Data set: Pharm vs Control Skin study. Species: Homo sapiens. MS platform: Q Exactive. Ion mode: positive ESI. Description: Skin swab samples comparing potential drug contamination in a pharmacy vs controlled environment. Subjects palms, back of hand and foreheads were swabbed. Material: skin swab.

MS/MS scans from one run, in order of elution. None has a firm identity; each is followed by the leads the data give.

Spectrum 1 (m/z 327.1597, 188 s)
picco 55.055 int. 7 [C4H7+] | picco 59.050 int. 100 [C3H7O+] | picco 71.050 int. 15 [C4H7O+] | picco 81.070 int. 10 [C6H9+] | picco 83.049 int. 9 [C5H7O+]
picco 85.065 int. 11 [C5H9O+] | picco 93.070 int. 24 [C7H9+] | picco 95.049 int. 11 [C6H7O+] | picco 95.086 int. 7 [C7H11+] | picco 97.065 int. 7 [C6H9O+]
picco 97.101 int. 7 [C7H13+] | picco 99.044 int. 20 [C5H7O2+] | picco 99.080 int. 10 [C6H11O+] | picco 105.070 int. 7 [C8H9+] | picco 107.086 int. 36 [C8H11+]
picco 109.065 int. 26 [C7H9O+] | picco 109.101 int. 7 [C8H13+] | picco 119.086 int. 7 [C9H11+] | picco 121.101 int. 8 [C9H13+] | picco 123.080 int. 10 [C8H11O+]
picco 125.096 int. 31 [C8H13O+] | picco 127.076 int. 7 [C7H11O2+] | picco 131.049 int. 8 [C9H7O+] | picco 133.065 int. 25 [C9H9O+] | picco 133.101 int. 12 [C10H13+]
picco 135.080 int. 14 [C9H11O+] | picco 137.060 int. 46 [C8H9O2+] | picco 143.107 int. 13 [C8H15O2+] | picco 145.101 int. 6 [C11H13+] | picco 147.117 int. 6 [C11H15+]
picco 151.075 int. 11 [C9H11O2+] | picco 151.112 int. 8 [C10H15O+] | picco 163.076 int. 33 [C10H11O2+] | picco 163.112 int. 8 [C11H15O+] | picco 291.196 int. 10
picco 295.134 int. 6
Assignment: Best ion formula, uncertain: C20H23O4+. Estimated probability 0.81.

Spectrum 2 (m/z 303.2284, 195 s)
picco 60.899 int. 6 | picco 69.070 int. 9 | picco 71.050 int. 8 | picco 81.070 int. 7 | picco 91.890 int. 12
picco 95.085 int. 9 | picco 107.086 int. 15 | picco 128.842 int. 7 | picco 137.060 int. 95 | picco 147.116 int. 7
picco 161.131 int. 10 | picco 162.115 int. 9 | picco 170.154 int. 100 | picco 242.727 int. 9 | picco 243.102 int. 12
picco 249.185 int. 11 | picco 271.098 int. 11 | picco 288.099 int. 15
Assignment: Low-mass fragments fit 170.154 C10H20NO+, 107.086 C8H11+, 95.085 C7H11+, 81.070 C6H9+, 71.050 C4H7O+, 69.070 C5H9+. Formula candidates: C15H31N2O4+ 0.47. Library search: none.

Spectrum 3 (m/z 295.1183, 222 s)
picco 71.050 int. 15 [C4H7O+] | picco 81.070 int. 19 [C6H9+] | picco 83.049 int. 22 [C5H7O+] | picco 93.070 int. 16 [C7H9+] | picco 95.049 int. 19 [C6H7O+]
picco 95.086 int. 17 [C7H11+] | picco 99.044 int. 27 [C5H7O2+] | picco 107.086 int. 24 [C8H11+] | picco 109.065 int. 19 [C7H9O+] | picco 109.101 int. 16 [C8H13+]
picco 119.086 int. 18 [C9H11+] | picco 121.101 int. 18 [C9H13+] | picco 123.081 int. 16 [C8H11O+] | picco 125.060 int. 16 [C7H9O2+] | picco 125.096 int. 21 [C8H13O+]
picco 127.075 int. 30 [C7H11O2+] | picco 127.111 int. 14 [C8H15O+] | picco 135.081 int. 16 [C9H11O+] | picco 149.097 int. 15 [C10H13O+] | picco 153.055 int. 16 [C8H9O3+]
picco 153.091 int. 21 [C9H13O2+] | picco 155.071 int. 34 [C8H11O3+] | picco 159.117 int. 13 [C12H15+] | picco 167.071 int. 100 [C9H11O3+] | picco 167.106 int. 19 [C10H15O2+]
picco 179.071 int. 26 [C10H11O3+] | picco 181.050 int. 17 [C9H9O4+] | picco 183.066 int. 19 [C9H11O4+] | picco 190.099 int. 19 [C12H14O2+•] | picco 191.107 int. 15 [C12H15O2+]
picco 209.117 int. 22 [C12H17O3+] | picco 211.060 int. 21 [C10H11O5+] | picco 221.117 int. 90 [C13H17O3+] | picco 259.169 int. 15 | picco 277.181 int. 20
picco 295.119 int. 93 [C15H19O6+ precursor]
Assignment: Best ion formula, uncertain: C15H19O6+. Estimated probability 0.79.
Possible structures for C15H18O6 [M+H]+ (probability): 0.11 Tutin, C=C(C)C1C2OC(=O)C1C1(O)C3OC3C3(CO3)C1(C)C2O; 0.04 Corianin, C=C(C)C1C2OC(=O)C1C1(O)C3OC3C3(O)COC2C31C; 0.85 something else

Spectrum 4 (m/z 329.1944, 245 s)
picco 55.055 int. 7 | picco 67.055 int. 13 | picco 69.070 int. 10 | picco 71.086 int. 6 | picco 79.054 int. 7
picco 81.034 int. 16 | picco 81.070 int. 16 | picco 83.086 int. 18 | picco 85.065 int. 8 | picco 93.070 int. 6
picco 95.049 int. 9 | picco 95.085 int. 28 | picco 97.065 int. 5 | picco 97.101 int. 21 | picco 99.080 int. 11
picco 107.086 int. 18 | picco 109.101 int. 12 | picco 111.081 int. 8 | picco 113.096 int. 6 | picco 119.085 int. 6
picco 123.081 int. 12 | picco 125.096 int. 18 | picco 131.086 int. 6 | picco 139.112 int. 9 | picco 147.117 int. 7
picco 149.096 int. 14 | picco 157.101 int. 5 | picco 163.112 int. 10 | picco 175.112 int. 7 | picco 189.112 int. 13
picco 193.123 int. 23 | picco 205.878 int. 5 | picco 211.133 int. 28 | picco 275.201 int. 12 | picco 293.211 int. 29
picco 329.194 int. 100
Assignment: Low-mass fragments fit 163.112 C11H15O+, 157.101 C12H13+, 149.096 C10H13O+, 147.117 C11H15+, 139.112 C9H15O+, 131.086 C10H11+, 125.096 C8H13O+, 123.081 C8H11O+, 119.085 C9H11+, 113.096 C7H13O+, 111.081 C7H11O+, 109.101 C8H13+, 107.086 C8H11+, 99.080 C6H11O+, 97.101 C7H13+, 97.065 C6H9O+, 95.085 C7H11+, 95.049 C6H7O+, 93.070 C7H9+, 85.065 C5H9O+, 83.086 C6H11+, 81.070 C6H9+, 81.034 C5H5O+, 79.054 C6H7+, 71.086 C5H11+, 69.070 C5H9+, 67.055 C5H7+, 55.055 C4H7+. No confident formula. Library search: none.

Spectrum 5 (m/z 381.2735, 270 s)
picco 81.070 int. 7 [C6H9+] | picco 107.086 int. 6 [C8H11+] | picco 125.096 int. 14 [C8H13O+] | picco 137.097 int. 6 | picco 181.002 int. 7
picco 381.273 int. 100 [C19H38N2NaO4+ precursor]
Assignment: Best ion formula, uncertain: C19H38N2NaO4+. Another ion of the same compound would help confirm this. Estimated probability 0.70.

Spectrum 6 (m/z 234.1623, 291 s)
picco 50.943 int. 5 | picco 55.055 int. 24 [C4H7+] | picco 57.070 int. 13 [C4H9+] | picco 58.059 int. 5 | picco 66.049 int. 6
picco 67.055 int. 6 [C5H7+] | picco 69.070 int. 36 [C5H9+] | picco 71.086 int. 9 [C5H11+] | picco 81.070 int. 22 [C6H9+] | picco 83.086 int. 44 [C6H11+]
picco 86.060 int. 10 [C4H8NO+] | picco 91.892 int. 8 | picco 93.070 int. 8 [C7H9+] | picco 95.086 int. 15 [C7H11+] | picco 97.065 int. 17 [C6H9O+]
picco 97.096 int. 6 | picco 97.101 int. 36 [C7H13+] | picco 100.076 int. 12 [C5H10NO+] | picco 107.086 int. 15 [C8H11+] | picco 109.101 int. 10 [C8H13+]
picco 111.081 int. 19 [C7H11O+] | picco 114.092 int. 12 [C6H12NO+] | picco 121.101 int. 13 [C9H13+] | picco 128.107 int. 10 [C7H14NO+] | picco 156.175 int. 7 [C10H22N+]
picco 163.149 int. 35 | picco 181.159 int. 21 | picco 198.185 int. 21 [C12H24NO+] | picco 199.762 int. 7 | picco 234.162 int. 100 [C12H25ClNO+ precursor]
Assignment: Best ion formula, uncertain: C12H25ClNO+. Estimated probability 0.54.
Possible structures for C12H24ClNO [M+H]+ (probability): 0.37 12-chlorododecanamide, NC(=O)CCCCCCCCCCCCl; 0.63 something else

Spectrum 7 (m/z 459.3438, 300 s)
picco 63.954 int. 2 | picco 91.889 int. 2 | picco 233.139 int. 2 | picco 282.280 int. 100 [C18H36NO+] | picco 312.665 int. 4
picco 326.307 int. 14
Assignment: Best ion formula, uncertain: C24H47N2O6+. Estimated probability 0.77.
Possible structures for C24H46N2O6 [M+H]+ (probability): 0.27 CCCCCCCCCCCCCCCC(=O)NCCN(CCOCC(=O)O)CC(=O)O; 0.73 something else

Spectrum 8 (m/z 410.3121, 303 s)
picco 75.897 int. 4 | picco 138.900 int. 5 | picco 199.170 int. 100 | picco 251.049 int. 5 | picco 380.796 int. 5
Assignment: Formula candidates: C20H44NO7+ 0.11. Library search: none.

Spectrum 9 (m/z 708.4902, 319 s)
picco 57.070 int. 43 [C4H9+ (piece *C(C)(C)C)] | picco 87.044 int. 22 [C4H7O2+] | picco 89.060 int. 100 [C4H9O2+ (piece *CCOCCO)] | picco 91.891 int. 18 | picco 108.908 int. 6
picco 121.065 int. 14 [C8H9O+] | picco 131.071 int. 8 [C6H11O3+] | picco 133.086 int. 59 [C6H13O3+ (piece *CCOCCOCCO)] | picco 147.081 int. 9 [C10H11O+] | picco 209.119 int. 6
picco 233.191 int. 15 [C16H25O+ (piece *CCOc1ccc(C(C)(C)CC(C)(C)C)cc1)] | picco 260.277 int. 7 | picco 270.139 int. 6 | picco 277.218 int. 25 | picco 334.858 int. 6
picco 350.689 int. 7 | picco 529.397 int. 9
Assignment: Likely Octoxynol-11, CC(C)(C)CC(C)(C)c1ccc(OCCOCCOCCOCCOCCOCCOCCOCCOCCOCCOCCO)cc1 (C36H66O12, [M+NH4]+). Class: Benzene and substituted derivatives. Estimated probability 0.74.
Possible structures for C36H66O12 [M+NH4]+ (probability): 0.74 Octoxynol-11, CC(C)(C)CC(C)(C)c1ccc(OCCOCCOCCOCCOCCOCCOCCOCCOCCOCCOCCO)cc1; 0.03 CCCCCCCCc1ccc(OCCOCCOCCOCCOCCOCCOCCOCCOCCOCCOCCO)cc1; 0.23 something else

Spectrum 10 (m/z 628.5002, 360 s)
picco 51.946 int. 5 | picco 57.070 int. 26 [C4H9+] | picco 71.086 int. 29 [C5H11+] | picco 73.065 int. 10 [C4H9O+] | picco 83.086 int. 8 [C6H11+]
picco 85.101 int. 23 [C6H13+] | picco 87.044 int. 9 [C4H7O2+] | picco 89.060 int. 100 [C4H9O2+] | picco 91.889 int. 11 | picco 91.894 int. 6
picco 133.086 int. 45 [C6H13O3+] | picco 143.825 int. 5 | picco 177.112 int. 19 [C8H17O4+] | picco 256.079 int. 5 | picco 373.338 int. 5
picco 594.596 int. 5
Assignment: Tentatively CCCCCCCCCCCCCCOCCOCCOCCOCCOCCOCCOCCOCCOCCO or a related isomer (C32H66O10, [M+NH4]+). Class: Organooxygen compounds. Estimated probability 0.53.
Possible structures for C32H66O10 [M+NH4]+ (probability): 0.53 CCCCCCCCCCCCCCOCCOCCOCCOCCOCCOCCOCCOCCOCCO; 0.03 CCCCCCCCCCCCOCCCCOCCOCCOCCOCCOCCOCCOCCOCCO; 0.44 something else
